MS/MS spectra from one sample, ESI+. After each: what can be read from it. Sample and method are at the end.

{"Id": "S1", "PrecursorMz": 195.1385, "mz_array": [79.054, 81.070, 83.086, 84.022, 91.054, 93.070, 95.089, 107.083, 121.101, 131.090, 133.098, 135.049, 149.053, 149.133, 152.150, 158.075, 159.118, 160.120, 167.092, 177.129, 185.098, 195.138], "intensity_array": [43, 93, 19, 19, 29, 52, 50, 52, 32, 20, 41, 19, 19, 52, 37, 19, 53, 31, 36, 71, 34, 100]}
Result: The ion is C12H19O2+. RT = 3.3 min

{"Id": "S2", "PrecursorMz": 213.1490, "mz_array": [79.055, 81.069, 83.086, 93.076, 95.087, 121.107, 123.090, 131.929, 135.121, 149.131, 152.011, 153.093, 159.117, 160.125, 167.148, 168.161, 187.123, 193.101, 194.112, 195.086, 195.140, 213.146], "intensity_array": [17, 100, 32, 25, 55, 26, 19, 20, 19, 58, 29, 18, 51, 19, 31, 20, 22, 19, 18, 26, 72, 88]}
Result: Losses from the precursor: 3 H2O to 159.117. Low-mass fragments fit 159.117 C12H15+, 83.086 C6H11+, 81.069 C6H9+, 79.055 C6H7+. Formula: undetermined. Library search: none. RT = 3.3 min

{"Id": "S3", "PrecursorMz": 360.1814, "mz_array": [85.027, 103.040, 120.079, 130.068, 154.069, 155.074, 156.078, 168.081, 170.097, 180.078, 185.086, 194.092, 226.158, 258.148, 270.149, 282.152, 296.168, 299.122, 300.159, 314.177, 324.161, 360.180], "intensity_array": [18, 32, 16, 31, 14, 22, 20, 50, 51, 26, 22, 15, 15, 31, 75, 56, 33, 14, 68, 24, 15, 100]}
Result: Likely formula C20H25NO5 ([M+H]+, ion C20H26NO5+). (p = 0.84). RT = 3.3 min.
Peak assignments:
360.180: precursor
324.161: C20H22NO3+ (2 H2O lost)
314.177: C19H24NO3+ (CH2O2 lost)
300.159: C18H22NO3+ (C2H4O2 lost)
270.149: C17H20NO2+ (C3H6O3 lost)
258.148: C16H20NO2+
180.078: C10H12O3+•
170.097: C12H12N+
168.081: C12H10N+
155.074: C11H9N+•

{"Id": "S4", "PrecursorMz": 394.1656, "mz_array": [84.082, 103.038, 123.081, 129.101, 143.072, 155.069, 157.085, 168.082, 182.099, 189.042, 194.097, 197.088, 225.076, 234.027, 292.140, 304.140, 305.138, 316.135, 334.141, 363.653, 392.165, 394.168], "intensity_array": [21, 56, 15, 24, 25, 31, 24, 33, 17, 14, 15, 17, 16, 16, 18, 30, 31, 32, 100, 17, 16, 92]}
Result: Low-mass fragments fit 123.081 C8H11O+, 103.038 C4H7O3+, 84.082 C5H10N+. Formula: undetermined. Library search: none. RT = 3.3 min

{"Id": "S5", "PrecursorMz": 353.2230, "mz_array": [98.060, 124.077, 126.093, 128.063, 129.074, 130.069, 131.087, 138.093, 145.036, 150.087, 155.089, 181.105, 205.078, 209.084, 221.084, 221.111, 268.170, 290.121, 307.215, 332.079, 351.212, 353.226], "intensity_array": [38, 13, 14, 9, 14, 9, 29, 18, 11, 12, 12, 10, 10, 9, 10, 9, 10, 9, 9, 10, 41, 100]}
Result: Tentative composition C22H29N2O2+. RT = 3.3 min

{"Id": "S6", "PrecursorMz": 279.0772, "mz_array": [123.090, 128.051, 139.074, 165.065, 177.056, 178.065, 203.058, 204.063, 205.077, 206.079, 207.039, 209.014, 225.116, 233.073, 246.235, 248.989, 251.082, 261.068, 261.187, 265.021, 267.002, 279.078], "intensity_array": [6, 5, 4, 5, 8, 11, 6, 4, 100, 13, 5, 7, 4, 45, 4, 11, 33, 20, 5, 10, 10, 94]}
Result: Likely formula C16H10N2O3 ([M+H]+, ion C16H11N2O3+). (p = 0.87). RT = 3.4 min.
Peak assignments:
279.078: precursor
261.068: C16H9N2O2+ (H2O lost)
251.082: C15H11N2O2+ (CO lost)
205.077: C14H9N2+ (C2H2O3 lost)
178.065: C13H8N+

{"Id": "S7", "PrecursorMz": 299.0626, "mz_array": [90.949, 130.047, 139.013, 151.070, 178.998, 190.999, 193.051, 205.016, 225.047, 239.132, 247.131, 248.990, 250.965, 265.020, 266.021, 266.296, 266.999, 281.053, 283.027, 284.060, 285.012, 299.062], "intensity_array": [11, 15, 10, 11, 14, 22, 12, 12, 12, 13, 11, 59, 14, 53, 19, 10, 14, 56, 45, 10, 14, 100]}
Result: Formula: undetermined. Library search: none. RT = 3.4 min

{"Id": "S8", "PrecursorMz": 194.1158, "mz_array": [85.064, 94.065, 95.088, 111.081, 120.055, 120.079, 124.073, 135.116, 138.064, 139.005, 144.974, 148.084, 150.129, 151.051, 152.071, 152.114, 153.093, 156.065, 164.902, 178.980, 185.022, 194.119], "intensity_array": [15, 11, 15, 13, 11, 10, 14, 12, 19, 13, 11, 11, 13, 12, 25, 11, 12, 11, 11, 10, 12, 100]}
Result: Low-mass fragments fit 120.055 C6H6N3+, 94.065 C6H8N+. Formula: undetermined. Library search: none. RT = 3.4 min

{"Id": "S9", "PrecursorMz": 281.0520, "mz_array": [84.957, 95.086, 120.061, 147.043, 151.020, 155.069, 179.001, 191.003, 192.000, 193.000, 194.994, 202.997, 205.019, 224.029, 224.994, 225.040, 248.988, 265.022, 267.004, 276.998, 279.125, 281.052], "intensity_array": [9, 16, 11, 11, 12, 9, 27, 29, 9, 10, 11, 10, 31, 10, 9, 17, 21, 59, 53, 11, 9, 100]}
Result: Formula: undetermined. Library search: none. RT = 3.4 min

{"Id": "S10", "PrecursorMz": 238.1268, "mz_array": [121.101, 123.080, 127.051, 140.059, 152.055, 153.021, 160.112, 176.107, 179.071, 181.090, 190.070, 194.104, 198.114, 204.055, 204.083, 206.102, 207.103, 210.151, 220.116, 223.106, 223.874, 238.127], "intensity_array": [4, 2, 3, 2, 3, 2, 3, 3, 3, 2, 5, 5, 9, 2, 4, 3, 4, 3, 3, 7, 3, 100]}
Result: Losses from the precursor: H2O to 220.116. Low-mass fragments fit 160.112 C11H14N+. Formula: undetermined. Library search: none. RT = 3.5 min

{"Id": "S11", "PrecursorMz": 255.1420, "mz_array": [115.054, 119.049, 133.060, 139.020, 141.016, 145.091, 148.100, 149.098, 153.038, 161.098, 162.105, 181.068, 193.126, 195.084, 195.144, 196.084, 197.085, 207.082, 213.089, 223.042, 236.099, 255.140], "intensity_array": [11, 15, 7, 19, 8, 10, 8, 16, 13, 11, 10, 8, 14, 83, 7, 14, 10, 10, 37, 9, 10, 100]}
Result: Formula: undetermined. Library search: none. RT = 3.5 min

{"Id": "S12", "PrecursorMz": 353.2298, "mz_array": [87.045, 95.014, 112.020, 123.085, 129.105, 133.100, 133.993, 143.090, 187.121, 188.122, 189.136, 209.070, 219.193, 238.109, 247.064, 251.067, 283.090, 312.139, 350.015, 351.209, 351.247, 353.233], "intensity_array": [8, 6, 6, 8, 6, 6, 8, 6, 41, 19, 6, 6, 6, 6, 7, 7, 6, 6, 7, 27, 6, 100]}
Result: Low-mass fragments fit 87.045 C4H7O2+. Formula: undetermined. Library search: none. RT = 3.5 min

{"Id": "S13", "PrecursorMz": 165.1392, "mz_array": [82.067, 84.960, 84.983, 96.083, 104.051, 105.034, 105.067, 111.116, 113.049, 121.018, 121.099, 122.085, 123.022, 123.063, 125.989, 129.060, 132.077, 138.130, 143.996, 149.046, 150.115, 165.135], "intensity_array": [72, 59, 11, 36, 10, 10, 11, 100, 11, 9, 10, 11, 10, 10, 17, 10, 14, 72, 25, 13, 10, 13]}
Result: Likely formula C10H16N2 ([M+H]+, ion C10H17N2+). Much of the strong signal is not assigned to this ion. RT = 3.5 min

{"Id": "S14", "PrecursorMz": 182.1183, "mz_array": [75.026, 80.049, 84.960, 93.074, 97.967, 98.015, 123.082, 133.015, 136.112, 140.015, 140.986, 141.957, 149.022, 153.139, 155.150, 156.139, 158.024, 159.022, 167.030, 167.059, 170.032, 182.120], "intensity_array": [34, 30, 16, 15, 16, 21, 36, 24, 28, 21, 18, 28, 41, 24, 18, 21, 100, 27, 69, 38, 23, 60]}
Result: Losses from the precursor: CH2O2 to 136.112. Low-mass fragments fit 136.112 C9H14N+, 123.082 C8H11O+, 80.049 C5H6N+. Formula: undetermined. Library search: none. RT = 3.5 min

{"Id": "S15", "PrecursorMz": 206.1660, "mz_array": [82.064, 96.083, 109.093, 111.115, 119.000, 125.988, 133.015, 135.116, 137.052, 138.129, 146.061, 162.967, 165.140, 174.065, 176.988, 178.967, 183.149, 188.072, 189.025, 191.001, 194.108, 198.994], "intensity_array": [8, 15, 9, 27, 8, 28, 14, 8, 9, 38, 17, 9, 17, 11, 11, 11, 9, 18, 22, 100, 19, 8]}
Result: Tentative composition C12H20N3+. This ion alone may not settle the call. Much of the strong signal is not assigned to this ion. RT = 3.5 min

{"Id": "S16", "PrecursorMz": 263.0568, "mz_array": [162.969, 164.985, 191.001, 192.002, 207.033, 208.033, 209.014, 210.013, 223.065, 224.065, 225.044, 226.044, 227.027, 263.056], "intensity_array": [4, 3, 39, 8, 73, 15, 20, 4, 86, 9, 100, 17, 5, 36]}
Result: Reads as siloxane background ion. (p = 0.95). RT = 3.5 min

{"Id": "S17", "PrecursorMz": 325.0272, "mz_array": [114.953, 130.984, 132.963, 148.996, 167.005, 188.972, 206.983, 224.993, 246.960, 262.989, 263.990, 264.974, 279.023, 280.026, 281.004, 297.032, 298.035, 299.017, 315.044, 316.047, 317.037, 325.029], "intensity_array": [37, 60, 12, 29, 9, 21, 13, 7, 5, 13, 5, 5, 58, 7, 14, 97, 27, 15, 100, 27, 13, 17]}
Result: Likely calcium adduct ion: CaC9H17O8S+. (p = 0.61). RT = 3.5 min

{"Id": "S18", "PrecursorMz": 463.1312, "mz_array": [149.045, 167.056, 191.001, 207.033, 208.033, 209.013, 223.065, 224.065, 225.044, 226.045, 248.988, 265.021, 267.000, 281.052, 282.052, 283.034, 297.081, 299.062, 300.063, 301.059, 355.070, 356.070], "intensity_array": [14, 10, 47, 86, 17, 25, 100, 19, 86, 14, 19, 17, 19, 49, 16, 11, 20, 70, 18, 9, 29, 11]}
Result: Formula: undetermined. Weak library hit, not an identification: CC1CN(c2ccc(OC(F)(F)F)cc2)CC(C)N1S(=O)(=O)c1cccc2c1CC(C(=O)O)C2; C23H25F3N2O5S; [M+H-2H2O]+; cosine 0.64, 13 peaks. RT = 3.5 min

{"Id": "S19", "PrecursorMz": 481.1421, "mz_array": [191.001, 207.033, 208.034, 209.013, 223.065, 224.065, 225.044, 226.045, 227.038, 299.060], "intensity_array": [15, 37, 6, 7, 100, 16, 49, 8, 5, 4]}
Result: Reads as siloxane background ion. (p = 0.95). RT = 3.5 min

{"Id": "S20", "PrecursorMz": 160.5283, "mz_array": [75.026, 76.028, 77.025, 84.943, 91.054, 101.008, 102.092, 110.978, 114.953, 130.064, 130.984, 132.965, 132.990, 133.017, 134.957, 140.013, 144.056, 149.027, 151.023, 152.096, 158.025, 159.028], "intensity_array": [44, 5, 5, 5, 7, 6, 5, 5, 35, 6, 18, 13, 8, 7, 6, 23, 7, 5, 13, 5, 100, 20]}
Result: Formula: undetermined. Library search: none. RT = 3.6 min

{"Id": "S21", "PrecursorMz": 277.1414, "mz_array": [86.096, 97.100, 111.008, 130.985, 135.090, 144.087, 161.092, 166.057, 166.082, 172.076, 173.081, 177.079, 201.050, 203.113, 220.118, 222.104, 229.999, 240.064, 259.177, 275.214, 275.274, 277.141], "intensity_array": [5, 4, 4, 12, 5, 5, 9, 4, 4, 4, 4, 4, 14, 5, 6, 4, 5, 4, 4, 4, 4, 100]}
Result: Low-mass fragments fit 161.092 C6H13N2O3+, 111.008 C5H3O3+, 97.100 C7H13+, 86.096 C5H12N+. Formula: undetermined. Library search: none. RT = 3.6 min

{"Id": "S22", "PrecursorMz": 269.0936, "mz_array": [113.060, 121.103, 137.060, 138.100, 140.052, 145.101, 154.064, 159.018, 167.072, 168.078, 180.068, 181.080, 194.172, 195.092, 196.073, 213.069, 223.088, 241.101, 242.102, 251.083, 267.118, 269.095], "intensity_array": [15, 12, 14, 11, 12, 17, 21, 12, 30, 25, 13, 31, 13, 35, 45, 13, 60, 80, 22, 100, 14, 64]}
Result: Losses from the precursor: H2O to 251.083, CH2O2 to 223.088, C2H2O3 to 195.092, C5H7NO3 to 140.052. Low-mass fragments fit 167.072 C9H11O3+. Formula: undetermined. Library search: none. RT = 3.6 min

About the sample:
Source: Gordonibacter pamelaeae
MS platform: maXis
Study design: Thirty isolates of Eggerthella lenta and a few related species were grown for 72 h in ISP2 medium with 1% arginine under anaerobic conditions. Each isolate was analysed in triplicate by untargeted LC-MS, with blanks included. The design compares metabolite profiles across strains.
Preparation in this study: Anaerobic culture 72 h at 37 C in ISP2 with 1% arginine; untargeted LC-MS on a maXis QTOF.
Setting: anaerobic, 37 C
Method: maXis
Time: 72 h
Strain: 3C
Medium: ISP2 with 1% arginine
Data set: UCSF E lenta cultures of 30 isolates
Keywords: culture
